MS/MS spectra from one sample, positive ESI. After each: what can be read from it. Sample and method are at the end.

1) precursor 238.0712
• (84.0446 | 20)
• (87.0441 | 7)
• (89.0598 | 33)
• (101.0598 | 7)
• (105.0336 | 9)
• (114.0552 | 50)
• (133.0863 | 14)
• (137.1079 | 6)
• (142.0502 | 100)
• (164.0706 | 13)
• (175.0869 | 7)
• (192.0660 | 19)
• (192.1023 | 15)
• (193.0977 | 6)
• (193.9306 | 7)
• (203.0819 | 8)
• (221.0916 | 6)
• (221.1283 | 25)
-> Tentatively O=C(CN1C(=O)CCC1C(=O)O)c1ccco1 or a related isomer (C11H11NO5, [M+H]+). Class: Carboxylic acids and derivatives. This scan alone may not settle the call. It comes off at 67 s.
Possible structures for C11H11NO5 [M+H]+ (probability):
  39% O=C(CN1C(=O)CCC1C(=O)O)c1ccco1
  61% not listed
Peak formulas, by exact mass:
  192.0660 C10H10NO3+ (CH2O2 lost)
  164.0706 C9H10NO2+ (C2H2O3 lost)
  142.0502 C6H8NO3+ (C5H4O2 lost)
  114.0552 C5H8NO2+ (C6H4O3 lost)
  105.0336 C7H5O+ (C4H7NO4 lost)
  101.0598 C5H9O2+ (C6H3NO3 lost)
  87.0441 C4H7O2+ (C7H5NO3 lost)
  84.0446 C4H6NO+ (C7H6O4 lost)

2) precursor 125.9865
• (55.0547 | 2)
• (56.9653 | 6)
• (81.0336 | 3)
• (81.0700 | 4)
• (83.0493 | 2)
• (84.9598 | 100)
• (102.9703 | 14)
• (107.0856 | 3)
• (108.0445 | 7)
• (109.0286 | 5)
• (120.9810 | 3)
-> Likely calcium adduct ion: CaC3H4NO2+. It comes off at 62 s.

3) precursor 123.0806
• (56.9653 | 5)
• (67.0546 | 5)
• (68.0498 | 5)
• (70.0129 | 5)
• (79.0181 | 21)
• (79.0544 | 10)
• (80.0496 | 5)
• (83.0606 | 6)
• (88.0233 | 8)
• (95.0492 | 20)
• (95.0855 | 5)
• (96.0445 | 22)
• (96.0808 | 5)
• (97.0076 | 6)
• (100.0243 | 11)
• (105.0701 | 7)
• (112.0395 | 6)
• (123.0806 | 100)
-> C8H11O+; most likely C8H10O as [M+H]+. No structure assigned. It comes off at 65 s.

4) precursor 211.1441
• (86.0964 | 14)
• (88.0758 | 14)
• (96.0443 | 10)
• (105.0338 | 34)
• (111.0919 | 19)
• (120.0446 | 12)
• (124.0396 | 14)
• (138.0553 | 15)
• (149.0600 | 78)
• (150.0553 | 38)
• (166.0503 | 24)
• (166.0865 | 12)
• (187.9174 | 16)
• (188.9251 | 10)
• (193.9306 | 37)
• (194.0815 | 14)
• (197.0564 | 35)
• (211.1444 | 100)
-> C11H19N2O2+; most likely C11H15NO2 as [M+NH4]+. No structure assigned. Much of the strong signal is not assigned to this ion. It comes off at 67 s.

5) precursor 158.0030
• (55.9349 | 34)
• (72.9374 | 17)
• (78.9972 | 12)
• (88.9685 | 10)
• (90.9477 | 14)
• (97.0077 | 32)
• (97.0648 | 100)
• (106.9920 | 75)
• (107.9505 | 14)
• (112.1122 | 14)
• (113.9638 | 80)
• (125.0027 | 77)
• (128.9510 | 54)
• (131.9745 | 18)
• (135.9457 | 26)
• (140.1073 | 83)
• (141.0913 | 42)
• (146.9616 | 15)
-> Likely iron adduct ion: FeC5H10O2+. It comes off at 68 s.

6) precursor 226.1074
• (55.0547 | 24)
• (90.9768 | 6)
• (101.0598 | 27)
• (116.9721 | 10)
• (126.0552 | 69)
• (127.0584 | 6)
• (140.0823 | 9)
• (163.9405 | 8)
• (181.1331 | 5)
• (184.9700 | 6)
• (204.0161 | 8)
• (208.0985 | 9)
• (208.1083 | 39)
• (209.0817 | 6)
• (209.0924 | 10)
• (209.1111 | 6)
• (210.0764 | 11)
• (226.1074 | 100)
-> Ion formula probably C11H16NO4+. It comes off at 71 s.
Possible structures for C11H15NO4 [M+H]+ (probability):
  10% 5-(3-hydroxy-2-methyl-4-oxo-1-pyridinyl)pentanoic acid, Cc1c(O)c(=O)ccn1CCCCC(=O)O
  90% not listed
Peak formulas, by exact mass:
  226.1074 precursor
  210.0764 C10H12NO4+ (CH4 lost)
  209.0817 C11H13O4+ (NH3 lost)
  126.0552 C6H8NO2+ (C5H8O2 lost)
  101.0598 C5H9O2+ (C6H7NO2 lost)
  55.0547 C4H7+ (C7H9NO4 lost)

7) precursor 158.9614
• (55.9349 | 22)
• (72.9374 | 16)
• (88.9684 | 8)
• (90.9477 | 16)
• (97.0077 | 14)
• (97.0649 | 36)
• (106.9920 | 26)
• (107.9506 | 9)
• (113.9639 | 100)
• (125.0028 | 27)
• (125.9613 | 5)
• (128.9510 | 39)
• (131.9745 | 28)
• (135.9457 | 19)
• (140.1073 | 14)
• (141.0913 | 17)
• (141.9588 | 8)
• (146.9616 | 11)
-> Likely inorganic or metal-containing ion. It comes off at 70 s.

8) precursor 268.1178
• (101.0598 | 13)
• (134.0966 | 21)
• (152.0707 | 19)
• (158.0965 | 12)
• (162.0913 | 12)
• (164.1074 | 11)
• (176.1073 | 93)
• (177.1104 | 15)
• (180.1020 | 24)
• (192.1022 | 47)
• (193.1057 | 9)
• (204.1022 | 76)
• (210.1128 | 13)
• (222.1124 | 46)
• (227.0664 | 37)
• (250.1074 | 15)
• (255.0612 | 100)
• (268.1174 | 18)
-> Ion formula C13H18NO5+; adduct and structure open. It comes off at 70 s.
Peak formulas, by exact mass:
  268.1174 precursor
  250.1074 C13H16NO4+ (H2O lost)
  222.1124 C12H16NO3+ (CH2O2 lost)
  210.1128 C11H16NO3+ (C2H2O2 lost)
  204.1022 C12H14NO2+ (CH2O2 + H2O lost)
  192.1022 C11H14NO2+ (C2H4O3 lost)
  180.1020 C10H14NO2+ (C3H4O3 lost)
  176.1073 C11H14NO+ (C2H4O4 lost)
  164.1074 C10H14NO+ (C3H4O4 lost)
  162.0913 C10H12NO+ (C3H6O4 lost)
  158.0965 C11H12N+ (C2H6O5 lost)
  152.0707 C8H10NO2+ (C5H8O3 lost)
  134.0966 C9H12N+ (C4H6O5 lost)
  101.0598 C5H9O2+ (C8H9NO3 lost)

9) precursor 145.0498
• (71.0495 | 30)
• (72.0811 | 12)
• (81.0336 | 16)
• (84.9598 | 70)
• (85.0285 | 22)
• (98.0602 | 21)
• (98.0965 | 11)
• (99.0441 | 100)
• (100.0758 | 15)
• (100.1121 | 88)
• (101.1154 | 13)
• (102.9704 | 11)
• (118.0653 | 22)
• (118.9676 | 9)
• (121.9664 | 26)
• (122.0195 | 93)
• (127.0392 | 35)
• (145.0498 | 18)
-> Ion formula C6H9O4+; adduct and structure open. Much of the strong signal is not assigned to this ion. It comes off at 63 s.

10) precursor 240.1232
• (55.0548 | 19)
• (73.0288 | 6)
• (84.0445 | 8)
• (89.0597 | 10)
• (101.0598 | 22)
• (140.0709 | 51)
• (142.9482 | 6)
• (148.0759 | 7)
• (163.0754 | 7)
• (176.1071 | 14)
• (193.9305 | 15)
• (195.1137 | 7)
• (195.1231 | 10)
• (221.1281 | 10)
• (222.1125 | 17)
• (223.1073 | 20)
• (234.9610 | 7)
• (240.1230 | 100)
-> Ion formula probably C12H18NO4+. It comes off at 69 s.
Peak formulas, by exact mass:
  240.1230 precursor
  222.1125 C12H16NO3+ (H2O lost)
  176.1071 C11H14NO+ (CH2O2 + H2O lost)
  163.0754 C10H11O2+ (C2H7NO2 lost)
  148.0759 C9H10NO+ (C3H8O3 lost)
  140.0709 C7H10NO2+ (C5H8O2 lost)
  101.0598 C5H9O2+ (C7H9NO2 lost)
  89.0597 C4H9O2+ (C8H9NO2 lost)
  84.0445 C4H6NO+ (C8H12O3 lost)
  73.0288 C3H5O2+ (C9H13NO2 lost)
  55.0548 C4H7+ (C8H11NO4 lost)

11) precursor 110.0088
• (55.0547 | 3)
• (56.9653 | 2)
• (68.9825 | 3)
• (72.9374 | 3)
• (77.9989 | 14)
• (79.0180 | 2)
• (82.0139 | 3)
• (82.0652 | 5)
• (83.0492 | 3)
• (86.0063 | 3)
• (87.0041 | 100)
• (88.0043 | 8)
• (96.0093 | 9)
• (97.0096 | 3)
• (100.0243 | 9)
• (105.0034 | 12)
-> Likely magnesium adduct ion: MgC3H4NO2+. It comes off at 61 s.

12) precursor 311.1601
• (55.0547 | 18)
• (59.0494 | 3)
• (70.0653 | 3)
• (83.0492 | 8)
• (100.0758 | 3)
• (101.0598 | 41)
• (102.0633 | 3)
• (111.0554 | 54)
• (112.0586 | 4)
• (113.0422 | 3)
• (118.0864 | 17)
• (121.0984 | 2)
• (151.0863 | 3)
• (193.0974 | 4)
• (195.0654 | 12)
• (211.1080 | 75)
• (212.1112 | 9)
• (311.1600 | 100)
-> Ion formula probably C15H23N2O5+. This scan alone may not settle the call. It comes off at 60 s.
Peak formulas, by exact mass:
  311.1600 precursor
  211.1080 C10H15N2O3+ (C5H8O2 lost)
  195.0654 C10H11O4+ (C5H12N2O lost)
  193.0974 C10H13N2O2+ (C5H10O3 lost)
  151.0863 C8H11N2O+ (C7H12O4 lost)
  118.0864 C5H12NO2+ (C10H11NO3 lost)
  111.0554 C5H7N2O+
  101.0598 C5H9O2+
  83.0492 C5H7O+
  70.0653 C4H8N+
  55.0547 C4H7+

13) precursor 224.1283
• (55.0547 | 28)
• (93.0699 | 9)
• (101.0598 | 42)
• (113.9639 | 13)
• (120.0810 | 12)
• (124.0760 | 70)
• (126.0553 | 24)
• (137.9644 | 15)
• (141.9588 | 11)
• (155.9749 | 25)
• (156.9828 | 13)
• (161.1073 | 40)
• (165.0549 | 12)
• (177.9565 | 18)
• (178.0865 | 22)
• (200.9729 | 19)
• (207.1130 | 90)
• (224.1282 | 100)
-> Ion formula C12H18NO3+; adduct and structure open. It comes off at 60 s.

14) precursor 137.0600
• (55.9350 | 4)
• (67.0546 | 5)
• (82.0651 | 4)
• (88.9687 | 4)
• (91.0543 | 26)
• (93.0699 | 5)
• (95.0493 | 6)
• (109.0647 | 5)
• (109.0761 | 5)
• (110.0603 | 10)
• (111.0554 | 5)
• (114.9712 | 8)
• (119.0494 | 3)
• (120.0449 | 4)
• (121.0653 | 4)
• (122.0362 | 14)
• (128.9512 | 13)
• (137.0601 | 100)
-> Ion formula C8H9O2+; adduct and structure open. It comes off at 62 s.

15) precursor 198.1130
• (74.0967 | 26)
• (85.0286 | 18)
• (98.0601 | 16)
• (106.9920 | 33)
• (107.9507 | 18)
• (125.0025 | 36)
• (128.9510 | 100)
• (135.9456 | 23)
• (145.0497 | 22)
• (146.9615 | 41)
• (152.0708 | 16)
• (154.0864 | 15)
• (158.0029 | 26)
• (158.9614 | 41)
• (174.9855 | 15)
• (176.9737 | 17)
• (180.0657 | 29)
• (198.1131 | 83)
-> Ion formula C10H16NO3+; adduct and structure open. This scan alone may not settle the call. Much of the strong signal is not assigned to this ion. It comes off at 69 s.
